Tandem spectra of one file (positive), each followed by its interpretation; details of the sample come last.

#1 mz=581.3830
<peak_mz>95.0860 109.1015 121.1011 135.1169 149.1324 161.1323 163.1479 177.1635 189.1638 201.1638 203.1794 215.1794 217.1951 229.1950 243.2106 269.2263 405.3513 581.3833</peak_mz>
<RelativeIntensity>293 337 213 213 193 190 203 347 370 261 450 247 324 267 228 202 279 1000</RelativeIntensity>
Losses from the precursor: C6H8O6 to 405.3513. Ion formula probably C36H53O6+. (p = 0.78). RT = 6.7 min

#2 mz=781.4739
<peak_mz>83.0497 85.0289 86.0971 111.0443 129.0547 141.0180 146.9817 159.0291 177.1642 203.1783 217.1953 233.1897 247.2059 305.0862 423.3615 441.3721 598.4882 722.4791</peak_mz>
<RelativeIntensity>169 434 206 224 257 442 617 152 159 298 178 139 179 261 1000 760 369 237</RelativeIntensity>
By mass alone: 129.0547 C6H9O3+, 111.0443 C6H7O2+, 86.0971 C5H12N+, 85.0289 C4H5O2+, 83.0497 C5H7O+. RT = 6.7 min

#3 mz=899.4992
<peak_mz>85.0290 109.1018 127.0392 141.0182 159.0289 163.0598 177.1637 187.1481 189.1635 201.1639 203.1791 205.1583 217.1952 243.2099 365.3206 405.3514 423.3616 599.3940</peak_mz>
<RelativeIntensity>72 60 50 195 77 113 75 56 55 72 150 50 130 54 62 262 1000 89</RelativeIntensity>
C46H75O17+; most likely C46H74O17 as [M+H]+. No structure assigned. (p = 0.85). RT = 6.6 min

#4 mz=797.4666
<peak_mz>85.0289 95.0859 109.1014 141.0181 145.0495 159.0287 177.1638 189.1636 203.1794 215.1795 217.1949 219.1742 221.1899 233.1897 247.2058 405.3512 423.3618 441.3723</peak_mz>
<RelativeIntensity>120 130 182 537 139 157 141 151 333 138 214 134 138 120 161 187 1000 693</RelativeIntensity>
Tentatively Soyasaponin III, CC1(C)CC(O)C2(C)CCC3(C)C(=CCC4C5(C)CCC(OC6OC(C(=O)O)C(O)C(O)C6OC6OC(CO)C(O)C(O)C6O)C(C)(CO)C5CCC43C)C2C1 or a related isomer (C42H68O14, [M+H]+). (p = 0.52). RT = 6.7 min.
Possible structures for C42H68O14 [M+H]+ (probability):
Soyasaponin III, CC1(C)CC(O)C2(C)CCC3(C)C(=CCC4C5(C)CCC(OC6OC(C(=O)O)C(O)C(O)C6OC6OC(CO)C(O)C(O)C6O)C(C)(CO)C5CCC43C)C2C1 29%
something else 71%

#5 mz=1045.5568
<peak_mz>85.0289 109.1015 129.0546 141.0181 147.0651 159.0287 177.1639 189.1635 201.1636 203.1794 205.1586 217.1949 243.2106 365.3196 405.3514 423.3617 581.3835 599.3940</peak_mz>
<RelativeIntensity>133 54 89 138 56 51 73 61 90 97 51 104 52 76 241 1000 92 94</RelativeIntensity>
C52H85O21+; most likely C52H84O21 as [M+H]+. No structure assigned. (p = 0.90). RT = 6.6 min

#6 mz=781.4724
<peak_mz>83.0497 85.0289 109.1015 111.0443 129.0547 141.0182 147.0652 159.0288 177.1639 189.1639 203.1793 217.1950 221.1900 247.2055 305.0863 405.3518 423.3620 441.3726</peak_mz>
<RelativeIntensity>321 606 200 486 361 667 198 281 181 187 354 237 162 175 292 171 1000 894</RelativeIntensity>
C42H69O13+; most likely C42H68O13 as [M+H]+. No structure assigned. (p = 0.89). RT = 6.7 min

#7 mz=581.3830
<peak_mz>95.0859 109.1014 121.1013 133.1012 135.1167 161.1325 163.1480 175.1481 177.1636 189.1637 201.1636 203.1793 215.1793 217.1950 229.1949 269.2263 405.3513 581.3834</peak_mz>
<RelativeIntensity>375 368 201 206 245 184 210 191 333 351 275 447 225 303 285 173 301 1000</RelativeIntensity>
Losses from the precursor: C6H8O6 to 405.3513. Ion formula probably C36H53O6+. (p = 0.78). RT = 6.7 min

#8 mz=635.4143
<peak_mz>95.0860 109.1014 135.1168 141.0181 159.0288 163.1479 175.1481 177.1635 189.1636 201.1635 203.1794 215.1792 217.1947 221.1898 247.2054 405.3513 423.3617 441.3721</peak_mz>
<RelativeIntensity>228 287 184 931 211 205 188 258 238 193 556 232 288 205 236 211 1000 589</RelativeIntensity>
C36H59O9+; most likely C36H58O9 as [M+H]+. No structure assigned. (p = 0.88). RT = 6.7 min.
Possible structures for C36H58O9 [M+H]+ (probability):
soyasapogenol B 3-O-beta-glucuronide, CC1(C)CC(O)C2(C)CCC3(C)C(=CCC4C5(C)CCC(OC6OC(C(=O)O)C(O)C(O)C6O)C(C)(CO)C5CCC43C)C2C1 17%
something else 83%

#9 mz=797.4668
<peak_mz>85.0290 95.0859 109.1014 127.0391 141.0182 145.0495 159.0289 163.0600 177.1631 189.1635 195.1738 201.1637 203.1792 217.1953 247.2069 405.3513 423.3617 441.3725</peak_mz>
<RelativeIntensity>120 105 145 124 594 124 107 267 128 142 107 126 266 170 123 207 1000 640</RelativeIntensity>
Tentatively Soyasaponin III, CC1(C)CC(O)C2(C)CCC3(C)C(=CCC4C5(C)CCC(OC6OC(C(=O)O)C(O)C(O)C6OC6OC(CO)C(O)C(O)C6O)C(C)(CO)C5CCC43C)C2C1 or a related isomer (C42H68O14, [M+H]+). Likely class: Prenol lipids. (p = 0.66). RT = 6.7 min.
Possible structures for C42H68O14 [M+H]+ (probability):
Soyasaponin III, CC1(C)CC(O)C2(C)CCC3(C)C(=CCC4C5(C)CCC(OC6OC(C(=O)O)C(O)C(O)C6OC6OC(CO)C(O)C(O)C6O)C(C)(CO)C5CCC43C)C2C1 66%
CC1(C)CC2C3=CCC4C5(C)CCC(OC6OC(C(=O)O)C(O)C(O)C6OC6OC(CO)C(O)C(O)C6O)C(C)(CO)C5CCC4(C)C3(C)CCC2(C)CC1O 7%
something else 27%

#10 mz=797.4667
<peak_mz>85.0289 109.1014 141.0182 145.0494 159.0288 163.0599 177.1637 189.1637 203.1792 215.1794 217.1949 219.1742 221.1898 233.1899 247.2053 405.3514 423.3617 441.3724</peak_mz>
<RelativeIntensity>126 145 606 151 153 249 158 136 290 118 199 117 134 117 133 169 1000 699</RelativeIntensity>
Tentatively Soyasaponin III, CC1(C)CC(O)C2(C)CCC3(C)C(=CCC4C5(C)CCC(OC6OC(C(=O)O)C(O)C(O)C6OC6OC(CO)C(O)C(O)C6O)C(C)(CO)C5CCC43C)C2C1 or a related isomer (C42H68O14, [M+H]+). (p = 0.52). RT = 6.7 min.
Possible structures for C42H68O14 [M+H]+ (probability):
Soyasaponin III, CC1(C)CC(O)C2(C)CCC3(C)C(=CCC4C5(C)CCC(OC6OC(C(=O)O)C(O)C(O)C6OC6OC(CO)C(O)C(O)C6O)C(C)(CO)C5CCC43C)C2C1 29%
something else 71%

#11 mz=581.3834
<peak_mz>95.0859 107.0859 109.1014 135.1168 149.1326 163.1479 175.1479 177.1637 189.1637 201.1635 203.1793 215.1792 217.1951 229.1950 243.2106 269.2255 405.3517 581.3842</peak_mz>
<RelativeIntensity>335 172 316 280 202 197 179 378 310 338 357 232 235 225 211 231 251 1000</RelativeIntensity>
Losses from the precursor: C6H8O6 to 405.3517. Ion formula probably C36H53O6+. (p = 0.78). RT = 6.6 min

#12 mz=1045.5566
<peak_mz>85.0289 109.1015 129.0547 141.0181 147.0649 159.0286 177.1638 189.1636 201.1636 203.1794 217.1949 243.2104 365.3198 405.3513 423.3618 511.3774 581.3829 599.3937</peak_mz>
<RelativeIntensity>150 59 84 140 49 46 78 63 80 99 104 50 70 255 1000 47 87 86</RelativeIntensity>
C52H85O21+; most likely C52H84O21 as [M+H]+. No structure assigned. (p = 0.90). RT = 6.6 min

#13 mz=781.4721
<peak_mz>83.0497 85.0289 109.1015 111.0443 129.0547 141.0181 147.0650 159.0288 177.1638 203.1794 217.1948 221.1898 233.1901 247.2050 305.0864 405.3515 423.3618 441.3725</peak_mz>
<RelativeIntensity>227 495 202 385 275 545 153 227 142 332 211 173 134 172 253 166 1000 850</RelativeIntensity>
C42H69O13+; most likely C42H68O13 as [M+H]+. No structure assigned. (p = 0.89). RT = 6.7 min

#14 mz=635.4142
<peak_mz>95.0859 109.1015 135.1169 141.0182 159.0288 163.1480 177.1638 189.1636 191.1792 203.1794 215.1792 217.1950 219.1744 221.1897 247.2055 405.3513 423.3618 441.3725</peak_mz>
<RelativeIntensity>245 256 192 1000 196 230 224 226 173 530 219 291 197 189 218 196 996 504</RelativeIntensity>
C36H59O9+; most likely C36H58O9 as [M+H]+. No structure assigned. (p = 0.88). RT = 6.7 min.
Possible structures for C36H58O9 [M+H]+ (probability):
soyasapogenol B 3-O-beta-glucuronide, CC1(C)CC(O)C2(C)CCC3(C)C(=CCC4C5(C)CCC(OC6OC(C(=O)O)C(O)C(O)C6O)C(C)(CO)C5CCC43C)C2C1 17%
something else 83%

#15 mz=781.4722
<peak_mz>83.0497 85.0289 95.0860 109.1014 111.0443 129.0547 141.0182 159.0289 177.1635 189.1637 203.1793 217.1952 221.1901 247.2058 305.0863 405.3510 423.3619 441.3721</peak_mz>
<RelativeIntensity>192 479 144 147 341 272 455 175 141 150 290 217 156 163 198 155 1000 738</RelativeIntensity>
C42H69O13+; most likely C42H68O13 as [M+H]+. No structure assigned. (p = 0.88). RT = 6.7 min

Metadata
Source: Trifolium repens
Acquired on: Orbitrap Fusion
Study design: Survey of n-butanol extracts of many plant species and tissues (leaf, stem, flower) collected from a botanical garden, analysed by LC-MS/MS for plant peptides and metabolites. Each species and tissue is mostly a single extract, so the design does not support matched comparisons.
Sample: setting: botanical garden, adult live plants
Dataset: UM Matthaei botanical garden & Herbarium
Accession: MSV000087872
